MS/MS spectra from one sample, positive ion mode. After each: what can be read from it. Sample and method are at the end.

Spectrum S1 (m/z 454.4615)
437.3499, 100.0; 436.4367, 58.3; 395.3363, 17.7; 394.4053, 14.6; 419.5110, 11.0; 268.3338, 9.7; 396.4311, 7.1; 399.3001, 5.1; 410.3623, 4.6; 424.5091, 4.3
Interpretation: Tentative composition C29H60NO2+. This scan alone may not settle the call. Some main peaks are unassigned, so the spectrum may be mixed. Elutes at 42.7 min.

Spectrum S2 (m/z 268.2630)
268.2624, 100.0 (C17H34NO+ precursor); 233.2254, 32.0 (C17H29+); 251.2360, 26.4 (C17H31O+); 97.1010, 18.6 (C7H13+); 135.1163, 14.6 (C10H15+); 114.0911, 14.4 (C6H12NO+); 128.1066, 11.6 (C7H14NO+); 149.1318, 11.3; 111.1165, 11.2 (C8H15+); 95.0853, 11.0 (C7H11+)
Interpretation: Tentatively the lipid FA 17:1 amide (C17H33NO, [M+H]+). Elutes at 40.9 min.

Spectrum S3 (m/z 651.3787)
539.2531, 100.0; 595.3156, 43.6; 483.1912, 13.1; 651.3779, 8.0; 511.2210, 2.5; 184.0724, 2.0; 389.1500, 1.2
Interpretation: Neutral losses: C4H8 to 595.3156. Tentative formulas, best first: C39H56O6P+, score 0.26; C28H59O16+, score 0.11. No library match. Elutes at 42.3 min.

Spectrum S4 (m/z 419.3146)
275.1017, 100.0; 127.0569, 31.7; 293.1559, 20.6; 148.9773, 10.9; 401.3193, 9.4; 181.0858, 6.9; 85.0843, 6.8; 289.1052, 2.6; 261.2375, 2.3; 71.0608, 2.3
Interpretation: Ion formula C26H43O4+; adduct and structure open. This scan alone may not settle the call. Some main peaks are unassigned, so the spectrum may be mixed. Elutes at 43.6 min.

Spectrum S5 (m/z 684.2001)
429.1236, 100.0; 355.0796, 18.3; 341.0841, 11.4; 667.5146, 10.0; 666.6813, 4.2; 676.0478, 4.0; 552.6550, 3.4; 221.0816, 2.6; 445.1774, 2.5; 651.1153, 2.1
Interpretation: Reads as siloxane background ion. This scan alone may not settle the call. Elutes at 41.9 min.

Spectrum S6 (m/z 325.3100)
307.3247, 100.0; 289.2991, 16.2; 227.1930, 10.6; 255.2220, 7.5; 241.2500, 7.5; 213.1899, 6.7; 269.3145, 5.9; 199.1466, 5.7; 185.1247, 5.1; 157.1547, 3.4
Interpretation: Ion formula C21H41O2+; adduct and structure open. This scan alone may not settle the call. Some main peaks are unassigned, so the spectrum may be mixed. Elutes at 43.0 min.

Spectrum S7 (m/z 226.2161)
226.2157, 100.0 (C14H28NO+ precursor); 167.1537, 15.5; 100.1119, 13.8 (C6H14N+); 141.1269, 4.6 (C9H17O+); 123.1165, 3.3 (C9H15+); 150.1272, 2.9; 166.1585, 1.5 (C11H20N+); 105.0333, 0.8; 166.0832, 0.8; 209.1642, 0.8
Interpretation: Tentative composition C14H28NO+. This scan alone may not settle the call. Elutes at 42.3 min.

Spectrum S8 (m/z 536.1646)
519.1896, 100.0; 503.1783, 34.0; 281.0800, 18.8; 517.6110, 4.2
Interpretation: Reads as siloxane background ion. This scan alone may not settle the call. Elutes at 42.9 min.

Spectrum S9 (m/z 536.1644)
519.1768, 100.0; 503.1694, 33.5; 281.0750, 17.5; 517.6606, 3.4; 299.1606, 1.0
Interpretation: Reads as siloxane background ion. This scan alone may not settle the call. Elutes at 41.7 min.

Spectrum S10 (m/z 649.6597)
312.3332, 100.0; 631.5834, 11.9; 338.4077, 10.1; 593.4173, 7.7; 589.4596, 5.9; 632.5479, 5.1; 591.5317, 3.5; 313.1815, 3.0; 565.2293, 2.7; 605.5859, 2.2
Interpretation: Tentative composition C42H85N2O2+. This scan alone may not settle the call. Some main peaks are unassigned, so the spectrum may be mixed. Elutes at 41.6 min.

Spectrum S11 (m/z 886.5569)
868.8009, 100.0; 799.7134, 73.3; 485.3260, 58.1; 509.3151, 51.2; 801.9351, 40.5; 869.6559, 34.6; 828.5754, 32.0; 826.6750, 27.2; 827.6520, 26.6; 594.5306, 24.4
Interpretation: Tentative composition C50H81NO10P+. Another ion of the same compound would help confirm this. Elutes at 42.5 min.

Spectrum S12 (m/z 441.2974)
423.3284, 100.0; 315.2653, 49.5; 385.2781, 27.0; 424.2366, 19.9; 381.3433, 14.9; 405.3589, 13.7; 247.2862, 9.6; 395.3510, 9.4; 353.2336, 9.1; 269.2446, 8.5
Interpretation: Tentative composition C26H42NaO4+. This scan alone may not settle the call. Elutes at 42.4 min.

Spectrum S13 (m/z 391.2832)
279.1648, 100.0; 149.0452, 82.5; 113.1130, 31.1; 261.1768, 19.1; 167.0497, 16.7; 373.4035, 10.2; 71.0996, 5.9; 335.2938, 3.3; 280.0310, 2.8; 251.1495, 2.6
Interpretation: Reads as siloxane background ion. Elutes at 42.0 min.

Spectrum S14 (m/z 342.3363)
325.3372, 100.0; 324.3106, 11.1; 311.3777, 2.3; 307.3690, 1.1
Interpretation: Ion formula C21H44NO2+; adduct and structure open. Some main peaks are unassigned, so the spectrum may be mixed. Elutes at 42.9 min.

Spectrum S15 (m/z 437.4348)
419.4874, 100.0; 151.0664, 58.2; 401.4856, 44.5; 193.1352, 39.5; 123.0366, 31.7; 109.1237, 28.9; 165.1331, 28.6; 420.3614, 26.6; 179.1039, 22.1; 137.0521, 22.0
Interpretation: Ion formula C29H57O2+; adduct and structure open. This scan alone may not settle the call. Some main peaks are unassigned, so the spectrum may be mixed. Elutes at 41.5 min.

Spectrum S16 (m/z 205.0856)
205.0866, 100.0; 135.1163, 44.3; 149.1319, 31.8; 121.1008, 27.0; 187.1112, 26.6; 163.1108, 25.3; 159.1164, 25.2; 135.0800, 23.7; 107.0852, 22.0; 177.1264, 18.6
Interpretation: Ion formula C12H13O3+; adduct and structure open. Elutes at 41.7 min.

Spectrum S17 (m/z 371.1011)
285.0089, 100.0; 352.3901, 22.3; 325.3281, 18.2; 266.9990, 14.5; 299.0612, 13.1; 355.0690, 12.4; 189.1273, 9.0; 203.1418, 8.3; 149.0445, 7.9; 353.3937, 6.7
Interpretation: Reads as siloxane background ion. This scan alone may not settle the call. Elutes at 42.9 min.

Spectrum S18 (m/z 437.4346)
109.1010, 100.0 (C8H13+); 111.1166, 86.4 (C8H15+); 123.1165, 79.3 (C9H15+); 97.1010, 72.2 (C7H13+); 151.1476, 63.7 (C11H19+); 137.1321, 49.8 (C10H17+); 95.0854, 46.2 (C7H11+); 125.1321, 33.2 (C9H17+); 165.1632, 23.0 (C12H21+); 191.1787, 19.4 (C14H23+)
Interpretation: Likely formula C29H56O2 ([M+H]+, ion C29H57O2+). Elutes at 42.5 min.

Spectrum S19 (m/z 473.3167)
361.1918, 100.0 (C21H30O3P+); 417.2545, 52.2 (C25H38O3P+); 473.3170, 17.3 (C29H46O3P+ precursor); 305.1297, 9.3 (C17H22O3P+)
Interpretation: Likely formula C29H45O3P ([M+H]+, ion C29H46O3P+). Elutes at 40.7 min.
Possible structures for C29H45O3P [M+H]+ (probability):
0.30 CC(C)(C)c1ccc(OP(C)(=O)Oc2ccc(C(C)(C)C)cc2C(C)(C)C)c(C(C)(C)C)c1
0.11 bis(2,4-ditert-butylphenyl) methyl phosphite, COP(Oc1ccc(C(C)(C)C)cc1C(C)(C)C)Oc1ccc(C(C)(C)C)cc1C(C)(C)C
0.04 Cc1cc(C(C)(C)C)c(OP(O)Oc2ccc(C(C)(C)C)cc2C(C)(C)C)c(C(C)(C)C)c1
0.03 Cc1cc(C(C)(C)C)cc(C(C)(C)C)c1OP(O)Oc1ccc(C(C)(C)C)cc1C(C)(C)C
0.52 none of these

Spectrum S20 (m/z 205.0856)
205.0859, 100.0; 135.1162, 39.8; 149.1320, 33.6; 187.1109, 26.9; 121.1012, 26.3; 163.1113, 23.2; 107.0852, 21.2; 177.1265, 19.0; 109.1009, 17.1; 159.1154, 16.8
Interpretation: Ion formula C12H13O3+; adduct and structure open. Elutes at 43.9 min.

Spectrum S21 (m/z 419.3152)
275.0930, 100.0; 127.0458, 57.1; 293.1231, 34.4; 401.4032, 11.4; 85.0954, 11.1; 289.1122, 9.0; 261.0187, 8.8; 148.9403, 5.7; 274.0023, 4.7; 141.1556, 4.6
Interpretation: Ion formula C26H43O4+; adduct and structure open. This scan alone may not settle the call. Some main peaks are unassigned, so the spectrum may be mixed. Elutes at 41.4 min.

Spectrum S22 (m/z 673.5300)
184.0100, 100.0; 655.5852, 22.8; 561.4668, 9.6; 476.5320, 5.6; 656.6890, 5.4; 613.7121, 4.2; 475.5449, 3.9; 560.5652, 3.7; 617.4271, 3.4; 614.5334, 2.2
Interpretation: Tentative composition C37H74N2O6P+. This scan alone may not settle the call. Elutes at 41.3 min.

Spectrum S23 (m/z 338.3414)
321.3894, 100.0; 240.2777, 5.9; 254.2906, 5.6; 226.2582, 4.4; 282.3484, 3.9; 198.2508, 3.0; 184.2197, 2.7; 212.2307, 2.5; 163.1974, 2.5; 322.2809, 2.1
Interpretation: Ion formula C22H44NO+; adduct and structure open. This scan alone may not settle the call. Some main peaks are unassigned, so the spectrum may be mixed. Elutes at 43.5 min.

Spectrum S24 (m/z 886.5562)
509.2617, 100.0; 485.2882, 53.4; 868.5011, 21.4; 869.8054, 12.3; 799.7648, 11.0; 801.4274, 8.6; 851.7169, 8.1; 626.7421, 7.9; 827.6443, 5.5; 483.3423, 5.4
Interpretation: Tentative composition C50H81NO10P+. Another ion of the same compound would help confirm this. Elutes at 41.3 min.

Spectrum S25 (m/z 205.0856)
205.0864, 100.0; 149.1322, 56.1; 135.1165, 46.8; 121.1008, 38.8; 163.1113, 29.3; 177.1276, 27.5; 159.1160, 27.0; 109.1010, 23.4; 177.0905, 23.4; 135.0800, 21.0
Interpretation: Ion formula C12H13O3+; adduct and structure open. This scan alone may not settle the call. Elutes at 42.8 min.

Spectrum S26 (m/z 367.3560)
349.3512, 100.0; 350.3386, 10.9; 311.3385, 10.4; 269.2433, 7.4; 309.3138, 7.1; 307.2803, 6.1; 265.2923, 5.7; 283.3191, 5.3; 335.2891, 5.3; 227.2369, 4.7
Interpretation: Tentative composition C24H47O2+. Some main peaks are unassigned, so the spectrum may be mixed. Elutes at 42.1 min.

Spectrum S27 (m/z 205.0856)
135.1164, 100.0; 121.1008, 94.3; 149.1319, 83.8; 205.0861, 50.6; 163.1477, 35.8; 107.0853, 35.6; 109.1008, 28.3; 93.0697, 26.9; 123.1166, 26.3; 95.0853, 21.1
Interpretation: Ion formula C12H13O3+; adduct and structure open. This scan alone may not settle the call. Elutes at 40.6 min.

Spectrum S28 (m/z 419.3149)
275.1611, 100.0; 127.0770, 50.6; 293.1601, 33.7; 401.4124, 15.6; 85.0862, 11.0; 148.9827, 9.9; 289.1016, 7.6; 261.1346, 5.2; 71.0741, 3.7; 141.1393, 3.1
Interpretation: Tentative composition C26H43O4+. Some main peaks are unassigned, so the spectrum may be mixed. Elutes at 42.5 min.

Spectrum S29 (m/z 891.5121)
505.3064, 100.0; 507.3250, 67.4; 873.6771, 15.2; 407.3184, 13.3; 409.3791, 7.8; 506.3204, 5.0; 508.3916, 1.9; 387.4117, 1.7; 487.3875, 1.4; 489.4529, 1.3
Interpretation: Likely formula C50H77O10P ([M+Na]+, ion C50H77NaO10P+). This scan alone may not settle the call. Elutes at 41.6 min.

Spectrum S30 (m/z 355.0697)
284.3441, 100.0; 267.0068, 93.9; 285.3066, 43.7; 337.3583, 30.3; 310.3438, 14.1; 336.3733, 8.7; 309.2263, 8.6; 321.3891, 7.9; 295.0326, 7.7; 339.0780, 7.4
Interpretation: Reads as siloxane background ion. This scan alone may not settle the call. Elutes at 43.0 min.

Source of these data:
Organism or sample type: Homo sapiens
Instrument: LTQ Orbitrap Velos
Preparation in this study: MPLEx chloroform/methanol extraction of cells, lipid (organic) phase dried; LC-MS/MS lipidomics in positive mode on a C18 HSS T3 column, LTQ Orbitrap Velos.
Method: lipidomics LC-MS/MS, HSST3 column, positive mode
Treatment: icMERS-CoV infection
Material: primary lung fibroblasts
Time: 12 h
Project: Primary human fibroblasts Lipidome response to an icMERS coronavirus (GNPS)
